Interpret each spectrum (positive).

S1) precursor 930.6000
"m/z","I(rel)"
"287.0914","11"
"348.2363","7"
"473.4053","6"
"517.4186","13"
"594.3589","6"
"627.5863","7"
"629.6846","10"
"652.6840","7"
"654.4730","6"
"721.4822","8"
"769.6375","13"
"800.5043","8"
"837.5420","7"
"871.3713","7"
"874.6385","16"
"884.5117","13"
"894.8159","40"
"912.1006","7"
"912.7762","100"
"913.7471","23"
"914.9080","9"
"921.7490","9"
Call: Best ion formula, uncertain: C49H89NO13P+. A better scan would help confirm this. Some main peaks are unassigned, so the spectrum may be mixed. Elutes at 1630 s.

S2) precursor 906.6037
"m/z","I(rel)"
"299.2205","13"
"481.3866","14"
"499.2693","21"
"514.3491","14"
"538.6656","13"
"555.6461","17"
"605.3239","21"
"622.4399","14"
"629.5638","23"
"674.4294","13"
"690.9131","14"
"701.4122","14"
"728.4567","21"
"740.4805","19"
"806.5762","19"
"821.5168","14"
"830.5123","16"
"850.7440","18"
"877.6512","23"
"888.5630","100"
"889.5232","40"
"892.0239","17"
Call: Best ion formula, uncertain: C47H89NO13P+. This ion alone may not settle the call. Elutes at 1633 s.

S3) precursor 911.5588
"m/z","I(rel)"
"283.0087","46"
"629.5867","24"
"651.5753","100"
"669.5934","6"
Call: Best ion formula, uncertain: C47H85NaO13P+. A better scan would help confirm this. Elutes at 1640 s.

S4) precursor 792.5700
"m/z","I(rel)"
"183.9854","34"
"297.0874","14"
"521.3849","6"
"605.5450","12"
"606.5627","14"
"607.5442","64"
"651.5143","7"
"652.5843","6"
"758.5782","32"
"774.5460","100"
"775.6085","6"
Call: Composition C42H83NO10P+; not identified further. A better scan would help confirm this. Elutes at 1644 s.

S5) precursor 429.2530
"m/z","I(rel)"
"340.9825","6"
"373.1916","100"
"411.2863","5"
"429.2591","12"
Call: Neutral losses: C4H8 to 373.1916. Ranked ion formulas (unconfirmed): C28H33N2O2+, score 0.31. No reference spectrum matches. Elutes at 1647 s.

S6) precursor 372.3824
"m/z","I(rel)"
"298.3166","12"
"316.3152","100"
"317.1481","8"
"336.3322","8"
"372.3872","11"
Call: Composition C23H50NO2+; not identified further. A better scan would help confirm this. Some main peaks are unassigned, so the spectrum may be mixed. Elutes at 1651 s.

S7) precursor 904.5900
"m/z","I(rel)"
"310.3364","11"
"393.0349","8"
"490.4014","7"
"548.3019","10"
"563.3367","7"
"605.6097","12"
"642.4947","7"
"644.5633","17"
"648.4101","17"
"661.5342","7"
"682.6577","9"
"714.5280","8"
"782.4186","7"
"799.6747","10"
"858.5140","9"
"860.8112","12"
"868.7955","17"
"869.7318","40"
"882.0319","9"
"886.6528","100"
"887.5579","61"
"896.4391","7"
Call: Best ion formula, uncertain: C47H87NO13P+. A better scan would help confirm this. Some main peaks are unassigned, so the spectrum may be mixed. Elutes at 1654 s.

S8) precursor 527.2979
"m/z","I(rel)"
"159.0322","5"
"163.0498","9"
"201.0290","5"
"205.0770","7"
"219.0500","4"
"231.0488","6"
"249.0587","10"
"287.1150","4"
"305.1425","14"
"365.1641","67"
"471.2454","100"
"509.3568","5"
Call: Best ion formula, uncertain: C31H43O7+. A better scan would help confirm this. Some main peaks are unassigned, so the spectrum may be mixed. Elutes at 1655 s.

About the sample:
Source: Homo sapiens
Mass spectrometer: LTQ Orbitrap Velos
Preparation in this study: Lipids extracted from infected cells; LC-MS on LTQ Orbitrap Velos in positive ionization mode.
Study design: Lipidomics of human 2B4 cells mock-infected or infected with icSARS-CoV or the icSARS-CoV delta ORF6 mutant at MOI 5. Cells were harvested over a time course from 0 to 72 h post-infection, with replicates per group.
This injection: strain: 2B4; dose: MOI 5; material: cells; time: 72 h post-infection; method: lipidomics, positive ionization, LTQ Orbitrap Velos; treatment: icSARS-CoV infection
Data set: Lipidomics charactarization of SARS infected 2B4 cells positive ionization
